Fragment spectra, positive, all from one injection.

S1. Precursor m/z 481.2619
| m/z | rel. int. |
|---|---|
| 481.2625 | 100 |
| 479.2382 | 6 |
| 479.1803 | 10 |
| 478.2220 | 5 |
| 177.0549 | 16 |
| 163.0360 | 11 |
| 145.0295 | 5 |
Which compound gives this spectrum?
Composition C20H42NaO11+; not identified further. Another ion of the same compound would help confirm this. Observed at 217 s.

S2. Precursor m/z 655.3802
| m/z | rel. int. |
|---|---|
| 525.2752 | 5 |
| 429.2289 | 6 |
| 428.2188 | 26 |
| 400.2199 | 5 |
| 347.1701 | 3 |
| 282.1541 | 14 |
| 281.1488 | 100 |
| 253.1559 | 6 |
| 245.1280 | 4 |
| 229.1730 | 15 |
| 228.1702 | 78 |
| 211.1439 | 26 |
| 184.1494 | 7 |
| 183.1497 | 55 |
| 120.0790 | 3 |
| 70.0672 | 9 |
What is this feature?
Likely formula C34H50N6O7 ([M+H]+, ion C34H51N6O7+). (p = 0.86). Observed at 330 s.
Peak formulas, by exact mass: m/z 183.1497 C10H19N2O+; m/z 211.1439 C11H19N2O2+; m/z 253.1559 C13H21N2O3+; m/z 281.1488 C12H19N5O3+•; m/z 400.2199 C17H30N5O6+; m/z 428.2188 C23H30N3O5+; m/z 429.2289 C25H33O6+

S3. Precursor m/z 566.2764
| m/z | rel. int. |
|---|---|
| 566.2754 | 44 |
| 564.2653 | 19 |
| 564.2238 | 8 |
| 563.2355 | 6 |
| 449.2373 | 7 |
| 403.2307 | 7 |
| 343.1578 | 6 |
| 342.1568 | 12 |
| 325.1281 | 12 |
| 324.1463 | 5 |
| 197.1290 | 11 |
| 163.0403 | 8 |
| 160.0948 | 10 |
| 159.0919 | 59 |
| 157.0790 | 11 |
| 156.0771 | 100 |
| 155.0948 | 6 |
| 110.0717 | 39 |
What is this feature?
Low-mass fragments fit 159.0919 C10H11N2+, 156.0771 C6H10N3O2+, 110.0717 C5H8N3+. Observed at 232 s.

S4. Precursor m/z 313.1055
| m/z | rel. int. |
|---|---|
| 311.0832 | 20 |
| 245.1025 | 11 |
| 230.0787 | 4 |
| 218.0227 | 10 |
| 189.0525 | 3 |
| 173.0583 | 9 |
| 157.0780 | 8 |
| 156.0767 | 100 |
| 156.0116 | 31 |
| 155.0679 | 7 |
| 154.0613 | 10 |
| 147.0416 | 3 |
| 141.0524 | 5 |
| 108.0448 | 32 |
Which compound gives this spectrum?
Low-mass fragments fit 156.0767 C6H10N3O2+, 154.0613 C6H8N3O2+, 108.0448 C6H6NO+. Observed at 260 s.

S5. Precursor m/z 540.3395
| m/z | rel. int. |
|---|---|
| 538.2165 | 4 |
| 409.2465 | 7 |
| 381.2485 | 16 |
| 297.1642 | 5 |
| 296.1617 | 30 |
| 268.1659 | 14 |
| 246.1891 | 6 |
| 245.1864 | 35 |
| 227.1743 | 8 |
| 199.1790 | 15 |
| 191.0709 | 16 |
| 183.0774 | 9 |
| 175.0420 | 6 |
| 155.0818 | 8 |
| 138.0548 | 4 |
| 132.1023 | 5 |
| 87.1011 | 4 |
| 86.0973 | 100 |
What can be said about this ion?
Likely formula C26H45N5O7 ([M+H]+, ion C26H46N5O7+). Likely class: Polypeptides. (p = 0.89). Observed at 282 s.
Peak formulas, by exact mass: m/z 86.0973 C5H12N+; m/z 132.1023 C6H14NO2+; m/z 155.0818 C7H11N2O2+; m/z 183.0774 C8H11N2O3+; m/z 191.0709 C11H11O3+; m/z 245.1864 C12H25N2O3+; m/z 268.1659 C13H22N3O3+; m/z 296.1617 C14H22N3O4+; m/z 409.2465 C20H33N4O5+

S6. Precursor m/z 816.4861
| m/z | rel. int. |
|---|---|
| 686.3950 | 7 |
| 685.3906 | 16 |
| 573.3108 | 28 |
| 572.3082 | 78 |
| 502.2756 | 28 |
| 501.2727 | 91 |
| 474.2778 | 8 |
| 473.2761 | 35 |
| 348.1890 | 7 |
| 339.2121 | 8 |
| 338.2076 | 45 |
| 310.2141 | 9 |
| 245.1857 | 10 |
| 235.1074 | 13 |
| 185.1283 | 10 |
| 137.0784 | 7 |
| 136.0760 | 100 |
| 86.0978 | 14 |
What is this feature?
Likely formula C41H65N7O10 ([M+H]+, ion C41H66N7O10+). (p = 0.75). Observed at 329 s.
Peak formulas, by exact mass: m/z 136.0760 C8H10NO+; m/z 185.1283 C9H17N2O2+; m/z 245.1857 C12H25N2O3+; m/z 310.2141 C16H28N3O3+; m/z 338.2076 C17H28N3O4+; m/z 348.1890 C13H26N5O6+; m/z 572.3082 C29H42N5O7+

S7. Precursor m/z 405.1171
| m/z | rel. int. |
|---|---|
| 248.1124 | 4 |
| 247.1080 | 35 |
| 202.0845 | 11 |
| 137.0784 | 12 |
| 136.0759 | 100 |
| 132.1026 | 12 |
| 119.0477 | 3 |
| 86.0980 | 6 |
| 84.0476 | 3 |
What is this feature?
Formula candidates: C19H18N4NaO5+ (73% of fragment height). Low-mass fragments fit 136.0759 C8H10NO+, 132.1026 C6H14NO2+. Observed at 229 s.

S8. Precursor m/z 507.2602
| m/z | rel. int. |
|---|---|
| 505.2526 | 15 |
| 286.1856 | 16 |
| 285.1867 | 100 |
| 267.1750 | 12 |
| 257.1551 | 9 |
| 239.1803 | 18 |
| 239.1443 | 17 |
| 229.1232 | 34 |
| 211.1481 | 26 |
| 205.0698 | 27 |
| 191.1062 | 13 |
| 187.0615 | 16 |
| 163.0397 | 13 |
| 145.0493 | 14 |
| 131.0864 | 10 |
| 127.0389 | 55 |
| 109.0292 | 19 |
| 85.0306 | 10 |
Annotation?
Likely formula C27H38O9 ([M+H]+, ion C27H39O9+). (p = 0.71). Observed at 258 s.
Peak formulas, by exact mass: m/z 109.0292 C6H5O2+; m/z 127.0389 C6H7O3+; m/z 131.0864 C10H11+; m/z 145.0493 C6H9O4+; m/z 163.0397 C9H7O3+; m/z 187.0615 C8H11O5+; m/z 211.1481 C16H19+; m/z 229.1232 C15H17O2+; m/z 239.1443 C17H19O+; m/z 239.1803 C18H23+; m/z 257.1551 C17H21O2+; m/z 267.1750 C19H23O+; m/z 285.1867 C19H25O2+

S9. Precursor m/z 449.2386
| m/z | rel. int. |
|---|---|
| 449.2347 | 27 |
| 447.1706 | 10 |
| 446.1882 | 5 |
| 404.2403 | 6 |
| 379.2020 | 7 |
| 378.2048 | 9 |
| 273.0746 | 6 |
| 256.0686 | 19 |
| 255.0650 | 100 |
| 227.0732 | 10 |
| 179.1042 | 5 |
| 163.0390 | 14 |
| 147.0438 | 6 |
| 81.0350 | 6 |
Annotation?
Composition C20H34N4NaO6+; not identified further. Another ion of the same compound would help confirm this. Much of the strong signal is not assigned to this ion. Observed at 242 s.

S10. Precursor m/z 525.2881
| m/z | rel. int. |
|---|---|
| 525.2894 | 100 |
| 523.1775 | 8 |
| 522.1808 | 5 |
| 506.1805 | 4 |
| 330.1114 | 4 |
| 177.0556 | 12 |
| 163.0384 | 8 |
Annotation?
Composition C22H46NaO12+; not identified further. Another ion of the same compound would help confirm this. Observed at 223 s.

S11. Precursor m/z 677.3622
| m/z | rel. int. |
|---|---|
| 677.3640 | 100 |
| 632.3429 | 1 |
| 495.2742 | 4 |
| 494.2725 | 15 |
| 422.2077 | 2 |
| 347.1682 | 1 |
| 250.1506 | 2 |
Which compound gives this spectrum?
Ion formula probably C34H50N6NaO7+. (p = 0.67). Observed at 330 s.
Peak formulas, by exact mass: m/z 347.1682 C12H23N6O6+; m/z 494.2725 C22H39N4NaO7+•; m/z 632.3429 C33H47N5NaO6+ (CH3NO lost); m/z 677.3640 precursor

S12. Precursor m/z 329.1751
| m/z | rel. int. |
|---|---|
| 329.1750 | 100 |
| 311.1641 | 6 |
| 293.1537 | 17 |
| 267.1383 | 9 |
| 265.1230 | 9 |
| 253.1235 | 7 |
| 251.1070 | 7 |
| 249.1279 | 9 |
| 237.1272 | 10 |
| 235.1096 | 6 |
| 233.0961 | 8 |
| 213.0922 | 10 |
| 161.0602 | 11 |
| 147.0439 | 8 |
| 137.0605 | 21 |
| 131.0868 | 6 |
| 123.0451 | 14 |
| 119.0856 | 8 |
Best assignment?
Likely formula C20H24O4 ([M+H]+, ion C20H25O4+). (p = 0.84). Observed at 287 s.
Peak formulas, by exact mass: m/z 119.0856 C9H11+; m/z 123.0451 C7H7O2+; m/z 131.0868 C10H11+; m/z 137.0605 C8H9O2+; m/z 147.0439 C9H7O2+; m/z 161.0602 C10H9O2+; m/z 213.0922 C14H13O2+; m/z 233.0961 C17H13O+ (C3H12O3 lost); m/z 237.1272 C17H17O+ (C3H8O3 lost); m/z 249.1279 C18H17O+ (C2H8O3 lost); m/z 251.1070 C17H15O2+ (C3H10O2 lost); m/z 253.1235 C17H17O2+ (C3H8O2 lost); m/z 265.1230 C18H17O2+ (C2H8O2 lost); m/z 267.1383 C18H19O2+ (C2H6O2 lost); m/z 293.1537 C20H21O2+ (2 H2O lost); m/z 311.1641 C20H23O3+ (H2O lost); m/z 329.1750 precursor

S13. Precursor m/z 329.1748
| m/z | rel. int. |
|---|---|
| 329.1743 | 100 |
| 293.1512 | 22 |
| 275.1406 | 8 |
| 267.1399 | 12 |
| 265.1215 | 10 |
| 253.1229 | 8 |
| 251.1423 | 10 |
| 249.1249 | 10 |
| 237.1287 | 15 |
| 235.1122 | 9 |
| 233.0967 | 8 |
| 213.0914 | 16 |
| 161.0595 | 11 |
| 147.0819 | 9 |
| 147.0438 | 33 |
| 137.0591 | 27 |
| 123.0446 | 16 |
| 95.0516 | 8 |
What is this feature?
Likely formula C20H24O4 ([M+H]+, ion C20H25O4+). Observed at 263 s.

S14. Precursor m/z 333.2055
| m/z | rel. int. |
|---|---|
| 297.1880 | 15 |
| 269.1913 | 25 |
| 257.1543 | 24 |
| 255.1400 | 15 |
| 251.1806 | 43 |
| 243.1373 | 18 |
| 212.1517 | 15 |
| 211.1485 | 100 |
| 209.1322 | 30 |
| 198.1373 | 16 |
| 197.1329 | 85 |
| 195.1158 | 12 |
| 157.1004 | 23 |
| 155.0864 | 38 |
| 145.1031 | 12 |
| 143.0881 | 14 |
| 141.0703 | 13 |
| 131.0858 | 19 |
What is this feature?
Likely formula C20H28O4 ([M+H]+, ion C20H29O4+). (p = 0.79). Observed at 274 s.
Candidates for C20H28O4 [M+H]+, with the chance of each: 0.15 CC(C)(O)c1ccc2c(c1)C(O)CC1C(C)(C(=O)O)CCCC21C; 0.04 CC12CCC3C(C(C(=O)O)C=C4CC(O)CCC43C)C1CCC2=O; 0.81 none of these
Peak formulas, by exact mass: m/z 131.0858 C10H11+; m/z 141.0703 C11H9+; m/z 155.0864 C12H11+; m/z 197.1329 C15H17+; m/z 211.1485 C16H19+; m/z 251.1806 C19H23+ (CH6O4 lost); m/z 257.1543 C17H21O2+ (C3H8O2 lost); m/z 269.1913 C19H25O+ (CH2O2 + H2O lost)

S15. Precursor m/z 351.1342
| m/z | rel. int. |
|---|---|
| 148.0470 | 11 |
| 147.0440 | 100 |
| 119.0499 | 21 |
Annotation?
Tentatively O=C(C=Cc1ccc(O)cc1)NC(Cc1c[nH]c2ccccc12)C(=O)O or a related isomer (C20H18N2O4, [M+H]+). (p = 0.51). Observed at 284 s.
Candidates for C20H18N2O4 [M+H]+, with the chance of each: 0.35 O=C(C=Cc1ccc(O)cc1)NC(Cc1c[nH]c2ccccc12)C(=O)O; 0.05 NC(Cc1c[nH]c2ccccc12)C(=O)OC(=O)C=Cc1ccc(O)cc1; 0.60 none of these
Peak formulas, by exact mass: m/z 119.0499 C8H7O+; m/z 147.0440 C9H7O2+

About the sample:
Source given for the study: food metagenome
MS platform: maXis
Sample metadata: setting: liquid; method: C18 reverse phase UHPLC, ESI positive, Bruker maXis impact HD; material: beverage; food category: beverage_nonalcoholic; extract: ethanol-water (9:1)
Data set: GFOP - Food - Beverage - Data set 1
Tags: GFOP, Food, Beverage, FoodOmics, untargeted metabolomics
